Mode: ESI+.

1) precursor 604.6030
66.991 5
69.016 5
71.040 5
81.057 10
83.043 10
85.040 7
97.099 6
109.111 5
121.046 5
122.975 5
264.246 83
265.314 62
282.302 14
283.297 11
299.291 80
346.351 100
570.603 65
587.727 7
Ion formula C40H78NO2+; adduct and structure open. A better scan would help confirm this. Much of the strong signal is not assigned to this ion. Eluted at 33.6 min.

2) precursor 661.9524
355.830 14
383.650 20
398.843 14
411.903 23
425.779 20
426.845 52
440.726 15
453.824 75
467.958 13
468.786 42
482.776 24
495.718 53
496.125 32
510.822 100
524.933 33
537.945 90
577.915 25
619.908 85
Reads as inorganic or metal-containing ion. Eluted at 33.5 min.

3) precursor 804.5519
86.115 12
146.892 21
183.993 37
185.083 5
313.324 2
495.308 4
551.562 3
599.612 10 C42H79O+
607.595 3
621.111 2
621.565 100
745.515 41 C44H74O7P+ (H6NNaO lost)
C44H80NNaO8P+; most likely C44H80NO8P as [M+Na]+. No structure assigned. Likely class: Glycerophospholipids. A better scan would help confirm this. Eluted at 33.6 min.

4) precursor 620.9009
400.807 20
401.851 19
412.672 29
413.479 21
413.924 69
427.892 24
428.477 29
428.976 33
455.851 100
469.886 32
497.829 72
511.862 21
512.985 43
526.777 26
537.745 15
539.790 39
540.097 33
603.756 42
Reads as inorganic or metal-containing ion. Eluted at 33.6 min.

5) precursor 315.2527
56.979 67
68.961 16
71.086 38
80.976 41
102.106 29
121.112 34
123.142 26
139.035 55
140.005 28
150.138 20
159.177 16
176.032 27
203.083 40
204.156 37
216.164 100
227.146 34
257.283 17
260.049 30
Ion formula C18H35O4+; adduct and structure open. A better scan would help confirm this. Much of the strong signal is not assigned to this ion. Eluted at 33.6 min.

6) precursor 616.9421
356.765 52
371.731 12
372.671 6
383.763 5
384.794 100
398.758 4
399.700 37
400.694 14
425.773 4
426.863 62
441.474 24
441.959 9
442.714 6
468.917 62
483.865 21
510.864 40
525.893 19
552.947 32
Reads as inorganic or metal-containing ion. Eluted at 33.6 min.

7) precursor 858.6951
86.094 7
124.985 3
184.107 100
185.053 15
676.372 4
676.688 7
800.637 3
Ion formula C49H97NO8P+; adduct and structure open. A better scan would help confirm this. Much of the strong signal is not assigned to this ion. Eluted at 33.6 min.

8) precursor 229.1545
55.006 13
68.967 17
73.038 3
83.037 7
88.075 7 C4H10NO+ (C7H11NO2 lost)
94.971 6
97.126 4
100.015 100
104.945 4
108.022 9
109.121 4
114.103 15
115.143 9
147.160 4
151.019 9
159.078 4
173.027 4
183.204 3
Ion formula probably C11H21N2O3+. A better scan would help confirm this. Eluted at 33.5 min.

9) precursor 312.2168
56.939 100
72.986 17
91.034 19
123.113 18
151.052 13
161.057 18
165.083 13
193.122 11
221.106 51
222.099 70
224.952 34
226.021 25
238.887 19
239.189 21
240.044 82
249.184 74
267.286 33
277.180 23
Ion formula probably C17H30NO4+. Much of the strong signal is not assigned to this ion. Eluted at 33.5 min.

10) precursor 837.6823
86.075 14
146.985 7
184.037 76
185.032 12
614.758 3
653.692 3
654.676 100
778.214 2
778.679 69 C46H94NNaO4P+ (CHNO2 lost)
Likely the lipid SM 42:1;O2 (C47H95N2O6P, [M+Na]+). A better scan would help confirm this. Eluted at 33.6 min.

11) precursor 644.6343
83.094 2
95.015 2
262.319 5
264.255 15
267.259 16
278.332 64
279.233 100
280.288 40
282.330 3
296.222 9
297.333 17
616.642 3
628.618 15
Ion formula C43H82NO2+; adduct and structure open. A better scan would help confirm this. Much of the strong signal is not assigned to this ion. Eluted at 33.5 min.

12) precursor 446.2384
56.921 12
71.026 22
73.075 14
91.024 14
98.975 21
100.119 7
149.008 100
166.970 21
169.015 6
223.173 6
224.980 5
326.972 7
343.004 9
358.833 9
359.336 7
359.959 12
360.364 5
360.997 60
Ion formula probably C21H36NO9+. Much of the strong signal is not assigned to this ion. Eluted at 33.6 min.

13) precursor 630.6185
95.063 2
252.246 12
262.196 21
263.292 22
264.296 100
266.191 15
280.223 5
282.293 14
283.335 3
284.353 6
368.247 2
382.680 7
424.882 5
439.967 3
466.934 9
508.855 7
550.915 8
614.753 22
Ion formula C42H80NO2+; adduct and structure open. A better scan would help confirm this. Much of the strong signal is not assigned to this ion. Eluted at 33.6 min.

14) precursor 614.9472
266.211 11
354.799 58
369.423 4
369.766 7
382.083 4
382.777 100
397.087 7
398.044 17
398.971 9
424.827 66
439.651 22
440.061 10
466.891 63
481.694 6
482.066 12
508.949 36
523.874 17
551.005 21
Reads as inorganic or metal-containing ion. Eluted at 33.6 min.

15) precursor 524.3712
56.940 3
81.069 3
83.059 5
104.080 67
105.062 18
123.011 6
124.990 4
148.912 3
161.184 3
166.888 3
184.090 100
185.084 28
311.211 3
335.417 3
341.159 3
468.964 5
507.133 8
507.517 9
Ion formula C26H55NO7P+; adduct and structure open. A better scan would help confirm this. Eluted at 33.5 min.

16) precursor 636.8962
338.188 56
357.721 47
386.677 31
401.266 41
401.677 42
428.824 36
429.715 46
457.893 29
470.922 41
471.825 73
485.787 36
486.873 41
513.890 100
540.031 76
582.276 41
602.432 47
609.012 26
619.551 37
Reads as inorganic or metal-containing ion. Eluted at 33.6 min.

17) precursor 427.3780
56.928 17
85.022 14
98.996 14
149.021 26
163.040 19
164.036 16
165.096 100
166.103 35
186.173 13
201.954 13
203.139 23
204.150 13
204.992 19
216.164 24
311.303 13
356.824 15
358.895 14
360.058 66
Ion formula C26H51O4+; adduct and structure open. A better scan would help confirm this. Much of the strong signal is not assigned to this ion. Eluted at 33.6 min.

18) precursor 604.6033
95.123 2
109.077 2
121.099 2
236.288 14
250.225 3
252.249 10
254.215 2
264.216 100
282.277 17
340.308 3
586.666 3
Ion formula C40H78NO2+; adduct and structure open. A better scan would help confirm this. Much of the strong signal is not assigned to this ion. Eluted at 33.5 min.

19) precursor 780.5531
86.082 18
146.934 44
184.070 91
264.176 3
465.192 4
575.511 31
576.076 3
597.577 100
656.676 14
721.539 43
Ion formula C44H79NO8P+; adduct and structure open. Eluted at 33.6 min.

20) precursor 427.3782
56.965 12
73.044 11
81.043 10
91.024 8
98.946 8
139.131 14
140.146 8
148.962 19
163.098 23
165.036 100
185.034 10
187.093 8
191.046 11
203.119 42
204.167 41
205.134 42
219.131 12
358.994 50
Ion formula C26H51O4+; adduct and structure open. A better scan would help confirm this. Much of the strong signal is not assigned to this ion. Eluted at 33.5 min.

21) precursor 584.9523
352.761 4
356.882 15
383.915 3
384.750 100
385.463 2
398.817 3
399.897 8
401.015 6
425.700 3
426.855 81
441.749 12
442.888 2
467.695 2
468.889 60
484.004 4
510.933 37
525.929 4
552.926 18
Reads as inorganic or metal-containing ion. Eluted at 33.6 min.

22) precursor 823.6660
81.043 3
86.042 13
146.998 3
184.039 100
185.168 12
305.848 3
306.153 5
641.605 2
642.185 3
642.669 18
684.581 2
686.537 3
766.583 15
Ion formula probably C46H93N2NaO6P+. A better scan would help confirm this. Eluted at 33.6 min.

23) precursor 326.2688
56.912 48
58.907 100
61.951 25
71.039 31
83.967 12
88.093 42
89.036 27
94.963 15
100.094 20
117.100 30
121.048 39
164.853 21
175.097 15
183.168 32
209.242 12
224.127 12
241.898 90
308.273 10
Ion formula probably C19H36NO3+. Much of the strong signal is not assigned to this ion. Eluted at 33.6 min.

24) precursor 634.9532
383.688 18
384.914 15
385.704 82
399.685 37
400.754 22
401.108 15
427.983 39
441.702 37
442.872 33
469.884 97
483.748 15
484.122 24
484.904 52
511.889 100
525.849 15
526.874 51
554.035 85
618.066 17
Reads as inorganic or metal-containing ion. Eluted at 33.6 min.

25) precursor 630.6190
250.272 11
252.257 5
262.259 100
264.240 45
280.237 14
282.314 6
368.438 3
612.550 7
Ion formula probably C42H80NO2+. A better scan would help confirm this. Much of the strong signal is not assigned to this ion. Eluted at 33.5 min.

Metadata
Source: Homo sapiens
Mass spectrometer: Orbitrap Eclipse
Method: MS/MS in quadrupole linear ion trap
Material: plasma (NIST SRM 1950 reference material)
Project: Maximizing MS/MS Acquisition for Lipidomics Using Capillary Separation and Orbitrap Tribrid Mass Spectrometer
Keywords: lipidomics, nanoLC, tribrid instrument
